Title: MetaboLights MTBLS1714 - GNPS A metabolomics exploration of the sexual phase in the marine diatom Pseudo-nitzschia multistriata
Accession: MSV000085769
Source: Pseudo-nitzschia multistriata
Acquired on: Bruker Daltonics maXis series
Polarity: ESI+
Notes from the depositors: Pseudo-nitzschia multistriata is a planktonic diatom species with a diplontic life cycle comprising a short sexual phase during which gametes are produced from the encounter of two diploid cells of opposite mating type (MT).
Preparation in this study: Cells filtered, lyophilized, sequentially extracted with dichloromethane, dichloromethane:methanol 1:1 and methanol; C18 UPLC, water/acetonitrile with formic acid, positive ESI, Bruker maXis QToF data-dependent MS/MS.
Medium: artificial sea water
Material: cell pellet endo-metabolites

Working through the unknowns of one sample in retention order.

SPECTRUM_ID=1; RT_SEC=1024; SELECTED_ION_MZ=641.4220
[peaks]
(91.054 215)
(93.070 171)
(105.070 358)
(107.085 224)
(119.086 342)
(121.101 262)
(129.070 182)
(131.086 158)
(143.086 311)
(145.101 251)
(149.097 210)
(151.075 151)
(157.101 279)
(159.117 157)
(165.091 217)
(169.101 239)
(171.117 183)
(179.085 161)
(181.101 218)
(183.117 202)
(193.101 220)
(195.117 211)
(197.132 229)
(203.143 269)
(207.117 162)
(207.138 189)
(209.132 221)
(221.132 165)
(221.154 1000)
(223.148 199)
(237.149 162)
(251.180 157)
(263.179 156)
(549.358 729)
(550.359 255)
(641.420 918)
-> Fragments with one fitting formula: 171.117 C13H15+, 169.101 C13H13+, 159.117 C12H15+, 157.101 C12H13+, 149.097 C10H13O+, 145.101 C11H13+, 143.086 C11H11+, 131.086 C10H11+, 129.070 C10H9+, 121.101 C9H13+, 119.086 C9H11+, 107.085 C8H11+, 105.070 C8H9+, 93.070 C7H9+, 91.054 C7H7+. Candidate ion formulas, none certain: C42H57O5+ (score 0.20, explains 100%). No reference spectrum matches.

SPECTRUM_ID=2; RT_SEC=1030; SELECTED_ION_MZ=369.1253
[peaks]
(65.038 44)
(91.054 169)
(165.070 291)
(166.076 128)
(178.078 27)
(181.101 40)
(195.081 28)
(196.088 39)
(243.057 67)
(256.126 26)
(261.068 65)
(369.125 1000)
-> Likely formula C21H21O4P ([M+H]+, ion C21H22O4P+). Estimated probability 0.95.
Structure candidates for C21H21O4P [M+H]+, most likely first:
  Tris(4-methylphenyl) phosphate, Cc1ccc(OP(=O)(Oc2ccc(C)cc2)Oc2ccc(C)cc2)cc1: 23%
  Tri-o-tolyl phosphate, Cc1ccccc1OP(=O)(Oc1ccccc1C)Oc1ccccc1C: 16%
  Tri-m-Tolyl Phosphate, Cc1cccc(OP(=O)(Oc2cccc(C)c2)Oc2cccc(C)c2)c1: 16%
  none of these: 45%
Assigned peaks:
  65.038 C5H5+
  91.054 C7H7+
  165.070 C13H9+
  181.101 C14H13+
  195.081 C14H11O+
  196.088 C14H12O+•
  261.068 C14H14O3P+
  369.125 C21H22O4P+ (precursor)

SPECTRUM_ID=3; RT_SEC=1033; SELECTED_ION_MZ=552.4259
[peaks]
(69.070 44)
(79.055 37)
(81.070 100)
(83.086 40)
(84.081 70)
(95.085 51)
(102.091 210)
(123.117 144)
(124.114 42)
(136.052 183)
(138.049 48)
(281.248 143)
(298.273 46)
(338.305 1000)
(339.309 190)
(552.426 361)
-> Candidate ion formulas, none certain: C32H58NO6+ (score 0.84, explains 79%). Assuming C32H58NO6+: fragments: 338.305 C21H40NO2+, 281.248 C18H33O2+, 123.117 C9H15+, 95.085 C7H11+, 83.086 C6H11+, 81.070 C6H9+, 69.070 C5H9+. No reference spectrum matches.

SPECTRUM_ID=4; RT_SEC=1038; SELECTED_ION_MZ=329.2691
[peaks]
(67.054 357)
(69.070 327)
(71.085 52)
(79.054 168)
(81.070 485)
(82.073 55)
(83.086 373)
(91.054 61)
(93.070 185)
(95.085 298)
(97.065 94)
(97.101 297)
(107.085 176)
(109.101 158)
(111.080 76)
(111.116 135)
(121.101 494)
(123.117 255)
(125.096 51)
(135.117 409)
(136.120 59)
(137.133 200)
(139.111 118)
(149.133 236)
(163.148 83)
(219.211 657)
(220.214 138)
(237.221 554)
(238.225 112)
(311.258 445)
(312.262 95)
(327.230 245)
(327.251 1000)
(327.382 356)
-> Composition C19H37O4+; not identified further. Likely class: Glycerolipids. Estimated probability 1.00.
Assigned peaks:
  67.054 C5H7+
  69.070 C5H9+
  71.085 C5H11+
  79.054 C6H7+
  81.070 C6H9+
  83.086 C6H11+
  91.054 C7H7+
  93.070 C7H9+
  95.085 C7H11+
  97.065 C6H9O+
  97.101 C7H13+
  107.085 C8H11+
  109.101 C8H13+
  111.080 C7H11O+
  111.116 C8H15+
  121.101 C9H13+
  123.117 C9H15+
  125.096 C8H13O+
  135.117 C10H15+
  137.133 C10H17+
  139.111 C9H15O+
  149.133 C11H17+
  163.148 C12H19+
  219.211 C16H27+
  237.221 C16H29O+
  311.258 C19H35O3+

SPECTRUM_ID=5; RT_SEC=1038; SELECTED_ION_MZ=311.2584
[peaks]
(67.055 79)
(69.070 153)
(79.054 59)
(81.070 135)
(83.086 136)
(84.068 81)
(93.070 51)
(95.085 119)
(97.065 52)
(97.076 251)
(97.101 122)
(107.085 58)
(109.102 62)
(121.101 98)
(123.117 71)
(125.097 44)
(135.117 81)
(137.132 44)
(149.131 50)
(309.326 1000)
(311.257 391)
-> Composition C19H35O3+; not identified further.

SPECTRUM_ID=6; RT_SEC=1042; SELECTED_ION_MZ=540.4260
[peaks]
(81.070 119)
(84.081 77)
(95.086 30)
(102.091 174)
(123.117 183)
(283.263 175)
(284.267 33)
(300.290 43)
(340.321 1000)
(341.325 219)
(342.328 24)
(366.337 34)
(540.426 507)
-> Likely formula C31H57NO6 ([M+H]+, ion C31H58NO6+). Likely class: Fatty Acyls. Estimated probability 0.80.
Structure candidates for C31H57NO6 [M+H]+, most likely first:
  CCCCCCCCCCCCCCCC(=O)OCCN1C(C)(C)CC(OC(=O)CCC(=O)O)CC1(C)C (in silico): 23%
  none of these: 77%
Assigned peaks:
  81.070 C6H9+
  84.081 C5H10N+
  102.091 C5H12NO+
  123.117 C9H15+
  283.263 C18H35O2+
  300.290 C18H38NO2+
  340.321 C21H42NO2+
  540.426 C31H58NO6+ (precursor)

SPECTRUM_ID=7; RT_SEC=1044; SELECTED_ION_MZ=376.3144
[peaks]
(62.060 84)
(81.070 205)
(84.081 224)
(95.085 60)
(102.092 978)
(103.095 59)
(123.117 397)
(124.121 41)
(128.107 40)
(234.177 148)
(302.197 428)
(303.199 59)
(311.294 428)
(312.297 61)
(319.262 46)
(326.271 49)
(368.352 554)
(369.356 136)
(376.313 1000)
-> Fragments with one fitting formula: 123.117 C9H15+, 102.092 C5H12NO+, 95.085 C7H11+, 84.081 C5H10N+, 81.070 C6H9+, 62.060 C2H8NO+. No formula scored well. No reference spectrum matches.

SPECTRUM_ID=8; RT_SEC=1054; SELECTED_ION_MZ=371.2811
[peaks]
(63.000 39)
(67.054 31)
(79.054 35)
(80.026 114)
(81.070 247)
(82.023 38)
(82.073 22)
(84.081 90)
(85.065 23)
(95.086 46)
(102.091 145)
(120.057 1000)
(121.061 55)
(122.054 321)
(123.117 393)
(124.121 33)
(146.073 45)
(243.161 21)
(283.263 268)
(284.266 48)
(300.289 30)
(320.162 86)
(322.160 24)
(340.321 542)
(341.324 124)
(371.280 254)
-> Fragments with one fitting formula: 123.117 C9H15+, 102.091 C5H12NO+, 84.081 C5H10N+, 81.070 C6H9+. No formula scored well. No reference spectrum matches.
